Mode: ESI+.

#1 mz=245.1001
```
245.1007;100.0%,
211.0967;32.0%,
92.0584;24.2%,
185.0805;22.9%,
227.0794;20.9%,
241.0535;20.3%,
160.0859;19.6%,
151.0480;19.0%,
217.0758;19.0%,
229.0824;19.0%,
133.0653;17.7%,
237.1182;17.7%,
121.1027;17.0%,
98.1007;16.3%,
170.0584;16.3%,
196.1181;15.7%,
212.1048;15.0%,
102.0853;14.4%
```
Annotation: Precursor loses C2H4O2 to 185.0805. By mass alone: 121.1027 C9H13+. RT = 111 s

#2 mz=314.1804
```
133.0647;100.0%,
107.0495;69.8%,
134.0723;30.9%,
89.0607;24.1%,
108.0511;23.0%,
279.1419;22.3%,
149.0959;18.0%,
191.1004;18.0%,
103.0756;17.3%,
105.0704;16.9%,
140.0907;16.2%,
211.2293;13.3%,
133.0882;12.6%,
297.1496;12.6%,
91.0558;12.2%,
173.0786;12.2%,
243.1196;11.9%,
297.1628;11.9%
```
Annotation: Precursor loses H2O + NH3 to 279.1419. By mass alone: 89.0607 C4H9O2+. Commonly read as 89.0607 (polyethylene glycol unit), though other structures fit. Tentative formulas, best first: C12H28NO8+ (score 0.25, explains 66%). RT = 193 s

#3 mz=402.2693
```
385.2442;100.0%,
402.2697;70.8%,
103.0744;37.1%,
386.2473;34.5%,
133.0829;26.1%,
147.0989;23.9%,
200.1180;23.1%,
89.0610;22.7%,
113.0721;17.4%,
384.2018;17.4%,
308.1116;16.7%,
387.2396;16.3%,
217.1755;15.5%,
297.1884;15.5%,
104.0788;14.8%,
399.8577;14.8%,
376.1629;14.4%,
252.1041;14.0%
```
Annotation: The ion is C17H40NO9+. A better scan would help confirm this. Some main peaks are unassigned, so the spectrum may be mixed. RT = 167 s

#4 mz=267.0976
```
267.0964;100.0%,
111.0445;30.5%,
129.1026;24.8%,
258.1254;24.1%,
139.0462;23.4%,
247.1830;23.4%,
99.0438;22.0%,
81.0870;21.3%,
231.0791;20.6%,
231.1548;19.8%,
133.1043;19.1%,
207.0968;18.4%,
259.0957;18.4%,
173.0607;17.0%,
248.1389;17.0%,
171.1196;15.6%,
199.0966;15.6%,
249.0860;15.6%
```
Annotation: Precursor loses H2O to 249.0860, 2 H2O to 231.0791. RT = 60 s

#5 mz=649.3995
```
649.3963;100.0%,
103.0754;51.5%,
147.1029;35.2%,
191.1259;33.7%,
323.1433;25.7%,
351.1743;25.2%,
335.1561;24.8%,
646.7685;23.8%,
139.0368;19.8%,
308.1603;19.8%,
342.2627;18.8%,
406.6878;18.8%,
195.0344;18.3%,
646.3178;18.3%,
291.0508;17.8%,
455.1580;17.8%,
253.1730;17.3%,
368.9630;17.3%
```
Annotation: Ion formula probably C29H61O15+. Some main peaks are unassigned, so the spectrum may be mixed. RT = 198 s

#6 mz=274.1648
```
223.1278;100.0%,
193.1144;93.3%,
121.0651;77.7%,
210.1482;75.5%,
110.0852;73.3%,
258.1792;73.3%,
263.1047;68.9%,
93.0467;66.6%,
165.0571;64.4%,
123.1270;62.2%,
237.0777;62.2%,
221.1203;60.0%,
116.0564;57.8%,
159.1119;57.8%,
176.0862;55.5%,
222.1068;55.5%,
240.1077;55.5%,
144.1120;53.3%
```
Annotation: Ion formula probably C13H24NO5+. A better scan would help confirm this. Some main peaks are unassigned, so the spectrum may be mixed. RT = 142 s

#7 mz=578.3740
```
578.3741;100.0% C25H56NO13+ (precursor),
561.3502;28.7% C25H53O13+,
147.1031;14.1% C7H15O3+,
133.0862;11.4% C6H13O3+,
245.0458;9.9%,
297.1733;7.4%,
517.3178;5.1% C23H49O12+,
559.2501;5.1%,
476.2240;4.5%,
282.2242;4.4% C20H28N+,
99.0496;4.2%,
177.0894;4.2% C11H13O2+,
352.1442;4.1%,
89.0602;4.0% C4H9O2+,
503.1989;4.0%,
265.1096;3.8%,
386.2405;3.8% C16H36NO9+,
102.0550;3.7%
```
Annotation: Ion formula probably C25H56NO13+. This ion alone may not settle the call. RT = 190 s

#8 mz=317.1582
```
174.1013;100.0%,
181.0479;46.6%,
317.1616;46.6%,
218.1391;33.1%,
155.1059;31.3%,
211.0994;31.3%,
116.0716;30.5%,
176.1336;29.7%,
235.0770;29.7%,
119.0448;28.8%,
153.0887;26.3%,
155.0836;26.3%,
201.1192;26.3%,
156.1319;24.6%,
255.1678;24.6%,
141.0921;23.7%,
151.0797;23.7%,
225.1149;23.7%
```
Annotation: Precursor loses C6H10O5 to 155.1059. By mass alone: 116.0716 C5H10NO2+. RT = 152 s

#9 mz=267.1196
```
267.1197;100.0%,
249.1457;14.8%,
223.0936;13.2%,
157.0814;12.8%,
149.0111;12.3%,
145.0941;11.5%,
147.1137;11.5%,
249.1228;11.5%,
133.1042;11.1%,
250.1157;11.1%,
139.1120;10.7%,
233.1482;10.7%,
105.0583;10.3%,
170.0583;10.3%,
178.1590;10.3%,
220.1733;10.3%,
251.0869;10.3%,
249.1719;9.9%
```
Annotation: The ion is C12H20NaO5+. This ion alone may not settle the call. RT = 201 s

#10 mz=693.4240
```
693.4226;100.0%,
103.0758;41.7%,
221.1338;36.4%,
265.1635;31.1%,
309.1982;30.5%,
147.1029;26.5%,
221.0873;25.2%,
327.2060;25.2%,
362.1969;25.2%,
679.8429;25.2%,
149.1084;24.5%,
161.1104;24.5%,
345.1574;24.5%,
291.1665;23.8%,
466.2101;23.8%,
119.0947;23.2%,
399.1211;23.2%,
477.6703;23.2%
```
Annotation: Ion formula probably C31H65O16+. A better scan would help confirm this. RT = 200 s

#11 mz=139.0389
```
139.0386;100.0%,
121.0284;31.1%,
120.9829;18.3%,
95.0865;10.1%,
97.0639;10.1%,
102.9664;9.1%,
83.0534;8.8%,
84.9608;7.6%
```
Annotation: Ion C7H7O3+, likely [M+H]+ of C7H6O3; structure open. RT = 178 s

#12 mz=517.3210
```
103.0769;100.0% C5H11O2+,
517.3228;95.3% C23H49O12+ (precursor),
147.1028;85.7% C7H15O3+,
133.0855;56.2% C6H13O3+,
177.1118;35.4% C8H17O4+,
89.0597;25.5% C4H9O2+,
191.1256;23.0% C9H19O4+,
148.1055;19.7%,
309.1907;17.5% C14H29O7+,
323.2006;17.5%,
279.1846;17.2%,
255.1199;16.1%,
515.1544;16.1%,
117.1187;15.3%,
113.0808;14.6%,
473.2955;14.2% C21H45O11+,
167.1053;13.9% C10H15O2+,
132.1020;13.5%
```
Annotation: Tentatively COCCOCCOCCOCCOCCOCCOCCOCCOCCOCCOCCO (C23H48O12, [M+H]+). Likely class: Organooxygen compounds. RT = 184 s.
Structure candidates for C23H48O12 [M+H]+, most likely first: COCCOCCOCCOCCOCCOCCOCCOCCOCCOCCOCCO, p=69% | other, p=31%

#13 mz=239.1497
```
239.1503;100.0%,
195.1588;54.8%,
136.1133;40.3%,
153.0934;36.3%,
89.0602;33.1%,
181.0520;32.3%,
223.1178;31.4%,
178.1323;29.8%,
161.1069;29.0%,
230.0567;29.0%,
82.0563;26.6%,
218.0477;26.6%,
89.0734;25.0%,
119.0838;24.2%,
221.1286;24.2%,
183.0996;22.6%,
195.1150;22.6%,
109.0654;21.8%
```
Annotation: Precursor loses CO2 to 195.1588. By mass alone: 136.1133 C9H14N+, 89.0602 C4H9O2+. Commonly read as 89.0602 (polyethylene glycol unit), though other structures fit. RT = 106 s

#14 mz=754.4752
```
754.4799;100.0% C33H72NO17+ (precursor),
133.0866;24.2% C6H13O3+,
103.0751;16.7% C5H11O2+,
147.1017;13.5% C7H15O3+,
177.1126;8.5% C8H17O4+,
89.0607;6.7% C4H9O2+,
737.4528;4.3% C33H69O17+,
203.1324;4.0%,
131.0719;3.6% C6H11O3+,
178.1125;3.5%,
105.0788;3.4%,
134.0885;3.4%,
345.0651;3.3% C10H17O13+,
738.4460;2.9% C32H68NO17+,
564.9123;2.8%,
747.0390;2.6%,
664.7708;2.6%,
197.1317;2.5% C15H17+
```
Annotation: Ion C33H72NO17+, likely [M+NH4]+ of C33H68O17; structure open. RT = 203 s.
Structure candidates for C33H68O17 [M+NH4]+, most likely first: COCCOCCOCCOCCOCCOCCOCCOCCOCCOCCOCCOCCOCCOCCOCCOCCO, p=38% | OCCCOCCOCCOCCOCCOCCOCCOCCOCCOCCOCCOCCOCCOCCOCCOCCO, p=20% | other, p=42%

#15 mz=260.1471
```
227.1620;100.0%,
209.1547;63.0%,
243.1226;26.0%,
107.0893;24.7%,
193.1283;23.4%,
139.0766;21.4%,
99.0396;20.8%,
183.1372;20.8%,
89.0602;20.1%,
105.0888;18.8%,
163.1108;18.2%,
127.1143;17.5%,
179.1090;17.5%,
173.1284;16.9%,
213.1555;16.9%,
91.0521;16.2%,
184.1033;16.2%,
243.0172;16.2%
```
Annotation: Ion formula probably C12H22NO5+. A better scan would help confirm this. Some main peaks are unassigned, so the spectrum may be mixed. RT = 179 s

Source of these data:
Organism or sample type: Homo sapiens
MS platform: maXis
Sample metadata: time: Week 9; method: reverse phase C18, positive ESI, Maxis Impact II; material: skin swab, upper back; clinical group: healthy
Study: Lululemon clothes study
